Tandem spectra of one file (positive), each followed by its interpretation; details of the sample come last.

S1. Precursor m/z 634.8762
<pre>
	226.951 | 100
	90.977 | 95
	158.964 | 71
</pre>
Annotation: Likely inorganic or metal-containing ion. Eluted at 13.2 min.

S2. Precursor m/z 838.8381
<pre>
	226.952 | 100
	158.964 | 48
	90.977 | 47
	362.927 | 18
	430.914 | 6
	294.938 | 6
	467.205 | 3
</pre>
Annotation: Reads as salt cluster ion (C12H8O20F6Na11+). A better scan would help confirm this. Eluted at 13.2 min.

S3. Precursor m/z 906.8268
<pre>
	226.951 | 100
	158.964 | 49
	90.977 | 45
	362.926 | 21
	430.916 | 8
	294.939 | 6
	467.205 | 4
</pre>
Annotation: Reads as salt cluster ion (C13H13O26Na14+). A better scan would help confirm this. Eluted at 13.2 min.

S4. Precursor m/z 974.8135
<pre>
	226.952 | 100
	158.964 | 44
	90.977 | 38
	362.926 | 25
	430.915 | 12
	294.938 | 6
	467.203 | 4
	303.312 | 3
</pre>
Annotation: Reads as salt cluster ion (C14H10O24F6Na13+). Eluted at 13.2 min.

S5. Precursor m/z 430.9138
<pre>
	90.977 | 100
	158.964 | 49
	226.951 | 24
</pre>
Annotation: Reads as salt cluster ion (C6H6O12Na7+). Eluted at 13.2 min.

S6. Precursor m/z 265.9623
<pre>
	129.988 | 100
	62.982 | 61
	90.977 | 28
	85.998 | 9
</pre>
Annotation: Likely inorganic or metal-containing ion. Eluted at 13.2 min.

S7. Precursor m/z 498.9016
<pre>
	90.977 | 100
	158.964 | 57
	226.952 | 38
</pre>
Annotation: Reads as salt cluster ion (C7H3O10F6Na6+). Eluted at 13.2 min.

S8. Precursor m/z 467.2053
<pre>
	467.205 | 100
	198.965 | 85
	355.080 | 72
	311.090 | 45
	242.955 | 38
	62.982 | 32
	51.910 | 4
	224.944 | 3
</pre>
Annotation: Candidate ion formulas, none certain: C20H36O10P+ (score 0.15, explains 70%). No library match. Eluted at 13.2 min.

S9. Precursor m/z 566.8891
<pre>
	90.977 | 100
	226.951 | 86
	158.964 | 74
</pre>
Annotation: Likely inorganic or metal-containing ion. Eluted at 13.2 min.

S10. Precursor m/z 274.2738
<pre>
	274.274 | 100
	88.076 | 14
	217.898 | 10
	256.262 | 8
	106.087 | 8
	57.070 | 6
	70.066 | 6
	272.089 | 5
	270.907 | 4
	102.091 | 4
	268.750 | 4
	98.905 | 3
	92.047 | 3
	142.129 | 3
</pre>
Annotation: Tentatively Lauryldiethanolamine, CCCCCCCCCCCCN(CCO)CCO or a related isomer (C16H35NO2, [M+H]+). Eluted at 13.2 min.

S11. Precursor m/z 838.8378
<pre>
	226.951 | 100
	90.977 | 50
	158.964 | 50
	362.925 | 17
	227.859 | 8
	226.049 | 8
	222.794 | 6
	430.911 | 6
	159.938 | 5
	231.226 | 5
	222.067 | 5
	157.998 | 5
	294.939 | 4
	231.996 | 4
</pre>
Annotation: Reads as salt cluster ion (C12H8O20F6Na11+). A better scan would help confirm this. Eluted at 13.3 min.

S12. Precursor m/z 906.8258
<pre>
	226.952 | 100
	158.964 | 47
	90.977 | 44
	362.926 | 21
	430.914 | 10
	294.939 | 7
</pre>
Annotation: Reads as salt cluster ion (C13H13O26Na14+). A better scan would help confirm this. Eluted at 13.3 min.

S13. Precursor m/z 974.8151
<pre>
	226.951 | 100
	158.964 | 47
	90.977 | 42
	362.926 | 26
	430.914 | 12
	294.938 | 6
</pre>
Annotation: Reads as salt cluster ion (C14H10O24F6Na13+). Eluted at 13.3 min.

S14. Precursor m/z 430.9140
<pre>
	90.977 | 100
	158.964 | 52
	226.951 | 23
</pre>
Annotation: Reads as salt cluster ion (C6H6O12Na7+). Eluted at 13.3 min.

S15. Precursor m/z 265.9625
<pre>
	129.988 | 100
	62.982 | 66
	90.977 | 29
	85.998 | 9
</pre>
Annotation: Likely inorganic or metal-containing ion. Eluted at 13.3 min.

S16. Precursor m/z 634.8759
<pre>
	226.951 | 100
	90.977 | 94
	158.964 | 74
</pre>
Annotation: Likely inorganic or metal-containing ion. Eluted at 13.3 min.

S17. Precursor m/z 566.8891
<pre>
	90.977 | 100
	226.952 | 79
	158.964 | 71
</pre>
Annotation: Likely inorganic or metal-containing ion. Eluted at 13.3 min.

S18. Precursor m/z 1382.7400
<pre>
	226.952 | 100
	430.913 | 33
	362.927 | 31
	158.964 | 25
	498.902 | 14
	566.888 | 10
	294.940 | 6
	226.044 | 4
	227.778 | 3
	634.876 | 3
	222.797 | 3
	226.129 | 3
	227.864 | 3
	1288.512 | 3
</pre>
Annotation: Reads as salt cluster ion (C20O20F30Na11+). Eluted at 13.4 min.

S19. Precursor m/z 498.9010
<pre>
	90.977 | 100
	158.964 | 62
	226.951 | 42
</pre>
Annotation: Reads as salt cluster ion (C7H3O10F6Na6+). Eluted at 13.4 min.

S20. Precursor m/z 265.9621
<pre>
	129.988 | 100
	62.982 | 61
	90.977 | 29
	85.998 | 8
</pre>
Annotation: Likely inorganic or metal-containing ion. Eluted at 13.4 min.

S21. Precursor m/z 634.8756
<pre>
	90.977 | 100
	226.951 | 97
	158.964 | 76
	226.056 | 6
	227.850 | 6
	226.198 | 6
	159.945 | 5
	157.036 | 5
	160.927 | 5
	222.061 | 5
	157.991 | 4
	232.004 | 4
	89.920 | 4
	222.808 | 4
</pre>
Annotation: Likely inorganic or metal-containing ion. Eluted at 13.4 min.

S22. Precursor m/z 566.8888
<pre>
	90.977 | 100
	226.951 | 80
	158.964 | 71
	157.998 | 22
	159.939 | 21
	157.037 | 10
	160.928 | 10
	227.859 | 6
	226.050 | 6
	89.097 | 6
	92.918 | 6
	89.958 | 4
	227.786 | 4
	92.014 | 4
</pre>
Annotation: Likely inorganic or metal-containing ion. Eluted at 13.4 min.

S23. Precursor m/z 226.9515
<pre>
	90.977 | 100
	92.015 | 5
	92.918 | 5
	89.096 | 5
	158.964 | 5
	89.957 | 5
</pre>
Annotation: Likely inorganic or metal-containing ion. Eluted at 13.4 min.

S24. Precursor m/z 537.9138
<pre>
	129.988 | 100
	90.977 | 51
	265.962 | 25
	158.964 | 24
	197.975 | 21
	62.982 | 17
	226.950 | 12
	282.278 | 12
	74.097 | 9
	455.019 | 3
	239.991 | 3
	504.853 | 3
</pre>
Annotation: Likely inorganic or metal-containing ion. Eluted at 13.4 min.

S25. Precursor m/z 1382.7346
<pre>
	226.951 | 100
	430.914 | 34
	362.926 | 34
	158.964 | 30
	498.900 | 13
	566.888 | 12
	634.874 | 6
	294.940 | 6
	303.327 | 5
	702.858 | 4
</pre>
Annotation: Reads as salt cluster ion (C20O20F30Na11+). Eluted at 13.4 min.

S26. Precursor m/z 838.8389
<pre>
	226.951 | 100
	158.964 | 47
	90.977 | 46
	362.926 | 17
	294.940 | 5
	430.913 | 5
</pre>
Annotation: Reads as salt cluster ion (C12H8O20F6Na11+). A better scan would help confirm this. Eluted at 13.5 min.

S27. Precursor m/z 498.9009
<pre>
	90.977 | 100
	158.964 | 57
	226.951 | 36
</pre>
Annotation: Reads as salt cluster ion (C7H3O10F6Na6+). Eluted at 13.5 min.

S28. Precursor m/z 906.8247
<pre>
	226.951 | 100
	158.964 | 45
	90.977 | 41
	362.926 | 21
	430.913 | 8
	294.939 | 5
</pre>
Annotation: Reads as salt cluster ion (C13H9O22F6Na12+). A better scan would help confirm this. Eluted at 13.5 min.

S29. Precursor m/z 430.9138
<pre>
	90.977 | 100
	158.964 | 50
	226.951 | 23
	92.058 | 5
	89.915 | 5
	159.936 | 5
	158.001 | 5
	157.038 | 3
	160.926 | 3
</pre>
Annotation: Reads as salt cluster ion (C6H6O12Na7+). Eluted at 13.5 min.

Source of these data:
Instrument: Q Exactive HF
Preparation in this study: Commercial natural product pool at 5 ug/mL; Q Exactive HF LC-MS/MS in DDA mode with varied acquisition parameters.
Dose: 5 ug/mL
Method: DDA, MS2 resolution 15K
Material: commercial natural products pool
Dataset: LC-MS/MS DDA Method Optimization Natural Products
